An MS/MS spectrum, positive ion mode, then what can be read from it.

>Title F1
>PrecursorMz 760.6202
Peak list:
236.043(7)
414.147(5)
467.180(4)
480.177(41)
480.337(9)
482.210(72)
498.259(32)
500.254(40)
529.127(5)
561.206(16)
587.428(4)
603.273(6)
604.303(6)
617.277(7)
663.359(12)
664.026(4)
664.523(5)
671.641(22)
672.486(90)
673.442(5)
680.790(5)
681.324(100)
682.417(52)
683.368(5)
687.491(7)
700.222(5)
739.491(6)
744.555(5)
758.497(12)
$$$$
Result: Ion formula probably C43H87NO7P+. Some main peaks are unassigned, so the spectrum may be mixed. Retention time: 16.0 min.

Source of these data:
Source: Fungi
Acquired on: amaZon X
Preparation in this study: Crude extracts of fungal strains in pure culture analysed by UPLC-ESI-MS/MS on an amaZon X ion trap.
Material: crude extract of pure fungal culture
Method: UPLC-ESI-MS/MS, amaZon X
Setting: root endosphere isolate
Project: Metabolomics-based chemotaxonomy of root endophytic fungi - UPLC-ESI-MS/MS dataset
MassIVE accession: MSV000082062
